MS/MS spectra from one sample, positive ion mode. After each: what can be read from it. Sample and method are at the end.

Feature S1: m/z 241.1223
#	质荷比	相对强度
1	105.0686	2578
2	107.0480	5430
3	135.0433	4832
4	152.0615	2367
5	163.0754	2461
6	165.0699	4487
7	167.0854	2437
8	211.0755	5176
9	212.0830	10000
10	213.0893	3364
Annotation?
Best ion formula, uncertain: C16H17O2+. May be an in-source fragment. RT = 8.2 min.
Peak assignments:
211.0755 C14H11O2+ loss of C2H6
167.0854 C13H11+ loss of C3H6O2
165.0699 C13H9+ loss of C3H8O2
163.0754 C10H11O2+ loss of C6H6
135.0433 C8H7O2+
107.0480 C7H7O+
105.0686 C8H9+

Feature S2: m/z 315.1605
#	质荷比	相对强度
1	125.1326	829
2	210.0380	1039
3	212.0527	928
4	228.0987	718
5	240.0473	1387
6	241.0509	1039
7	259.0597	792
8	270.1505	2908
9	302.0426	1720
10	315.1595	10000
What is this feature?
Small ions: 125.1326 C9H17+. RT = 8.2 min

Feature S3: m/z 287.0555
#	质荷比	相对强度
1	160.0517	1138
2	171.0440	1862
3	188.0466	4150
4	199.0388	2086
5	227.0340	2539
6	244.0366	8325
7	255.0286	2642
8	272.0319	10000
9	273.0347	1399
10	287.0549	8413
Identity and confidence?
Mass differences fit CH4O to 255.0286, C2H4O2 to 227.0340. Formula candidates: C15H12ClN2O2+ (score 0.44, explains 91%); C15H11O6+ (score 0.34, explains 100%); C12H15O6S+ (score 0.21, explains 91%). RT = 8.2 min

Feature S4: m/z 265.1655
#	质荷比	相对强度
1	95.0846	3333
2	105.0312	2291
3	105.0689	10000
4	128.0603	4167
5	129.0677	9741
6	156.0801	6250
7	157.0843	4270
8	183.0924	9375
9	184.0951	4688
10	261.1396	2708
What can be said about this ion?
Formula candidates: C18H21N2+ (score 0.13, explains 51%). RT = 8.3 min

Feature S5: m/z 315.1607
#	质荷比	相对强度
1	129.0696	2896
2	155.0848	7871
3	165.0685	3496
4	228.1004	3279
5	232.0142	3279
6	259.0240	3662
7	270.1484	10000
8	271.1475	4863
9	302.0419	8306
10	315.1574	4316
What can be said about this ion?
Best ion formula, uncertain: C19H23O4+. This scan alone may not settle the call. Much of the strong signal is not assigned to this ion. RT = 8.3 min

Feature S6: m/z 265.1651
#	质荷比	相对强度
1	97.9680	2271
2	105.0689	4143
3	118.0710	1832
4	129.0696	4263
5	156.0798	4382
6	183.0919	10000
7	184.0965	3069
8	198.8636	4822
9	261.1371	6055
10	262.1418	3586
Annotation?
Small ions: 129.0696 C10H9+. RT = 8.6 min

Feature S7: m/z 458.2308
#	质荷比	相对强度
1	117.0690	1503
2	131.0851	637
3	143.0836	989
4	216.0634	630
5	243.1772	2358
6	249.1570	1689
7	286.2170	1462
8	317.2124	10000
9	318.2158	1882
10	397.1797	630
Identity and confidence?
C22H37NO7P+; most likely C22H36NO7P as [M+H]+. No structure assigned. RT = 8.7 min.
Peak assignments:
397.1797 C20H30O6P+ loss of C2H7NO
317.2124 C20H29O3+
286.2170 C19H28NO+
249.1570 C12H26O3P+
143.0836 C11H11+
131.0851 C10H11+
117.0690 C9H9+
Candidates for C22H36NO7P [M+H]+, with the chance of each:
NCCOP(=O)(O)OCC(O)COC(=O)CCCCCCCC=CCc1ccccc1 (in silico): 14%
none of these: 86%

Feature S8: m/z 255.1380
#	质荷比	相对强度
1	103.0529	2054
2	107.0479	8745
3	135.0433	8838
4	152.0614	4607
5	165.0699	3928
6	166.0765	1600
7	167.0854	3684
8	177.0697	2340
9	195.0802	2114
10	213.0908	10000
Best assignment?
Likely calcium adduct ion: CaC14H24Na+. RT = 8.8 min

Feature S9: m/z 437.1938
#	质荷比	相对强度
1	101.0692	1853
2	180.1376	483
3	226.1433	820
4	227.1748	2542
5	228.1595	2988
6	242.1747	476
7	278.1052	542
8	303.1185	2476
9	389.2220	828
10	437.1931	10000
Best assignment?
Small ions: 101.0692 C4H9N2O+. Formula candidates: C18H33N2O8S+ (score 0.12, explains 96%). RT = 8.9 min

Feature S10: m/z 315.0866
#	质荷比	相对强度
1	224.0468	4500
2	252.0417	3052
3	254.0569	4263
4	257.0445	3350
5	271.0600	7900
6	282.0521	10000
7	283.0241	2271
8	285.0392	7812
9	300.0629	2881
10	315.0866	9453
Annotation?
C17H15O6+; most likely C17H14O6 as [M+H]+. No structure assigned. RT = 9.0 min.
Peak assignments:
315.0866 C17H15O6+ (precursor)
285.0392 C15H9O6+ loss of C2H6
271.0600 C15H11O5+ loss of C2H4O
257.0445 C14H9O5+ loss of C3H6O

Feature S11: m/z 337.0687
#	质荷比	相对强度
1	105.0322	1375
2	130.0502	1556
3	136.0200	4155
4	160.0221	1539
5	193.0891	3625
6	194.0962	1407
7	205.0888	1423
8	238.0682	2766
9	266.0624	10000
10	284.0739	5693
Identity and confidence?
Best ion formula, uncertain: C17H14NaO6+. This ion alone may not settle the call. Much of the strong signal is not assigned to this ion. RT = 9.0 min

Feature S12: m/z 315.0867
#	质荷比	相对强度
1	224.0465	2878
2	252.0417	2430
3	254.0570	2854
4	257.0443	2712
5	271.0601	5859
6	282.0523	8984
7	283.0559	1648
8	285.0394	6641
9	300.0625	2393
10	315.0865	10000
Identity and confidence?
C17H15O6+; most likely C17H14O6 as [M+H]+. No structure assigned. RT = 9.0 min.
Peak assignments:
315.0865 C17H15O6+ (precursor)
285.0394 C15H9O6+ loss of C2H6
271.0601 C15H11O5+ loss of C2H4O
257.0443 C14H9O5+ loss of C3H6O

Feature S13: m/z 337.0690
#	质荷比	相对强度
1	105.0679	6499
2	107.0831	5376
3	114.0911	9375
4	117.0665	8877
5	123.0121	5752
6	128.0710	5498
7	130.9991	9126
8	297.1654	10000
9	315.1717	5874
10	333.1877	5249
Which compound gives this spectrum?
Best ion formula, uncertain: C17H14NaO6+. This ion alone may not settle the call. Much of the strong signal is not assigned to this ion. RT = 9.1 min

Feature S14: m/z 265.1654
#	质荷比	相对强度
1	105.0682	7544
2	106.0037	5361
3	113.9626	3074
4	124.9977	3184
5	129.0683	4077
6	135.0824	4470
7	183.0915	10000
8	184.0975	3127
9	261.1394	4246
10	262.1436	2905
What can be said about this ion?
Unknown. RT = 9.1 min

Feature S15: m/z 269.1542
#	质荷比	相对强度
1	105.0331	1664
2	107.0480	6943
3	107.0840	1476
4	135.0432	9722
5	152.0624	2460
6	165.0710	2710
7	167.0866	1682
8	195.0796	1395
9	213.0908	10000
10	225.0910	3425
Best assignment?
Likely calcium adduct ion: CaC15H26Na+. RT = 9.2 min

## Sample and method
Sample origin: Photorhabdus or Xenorhabdus
MS platform: impact
Preparation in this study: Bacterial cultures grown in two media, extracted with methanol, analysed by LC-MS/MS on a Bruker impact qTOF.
Extract: methanol
Material: bacterial culture extract
Method: Bruker impact qTOF LC-MS/MS
Title: PhotoXeno Thai screen
Accession: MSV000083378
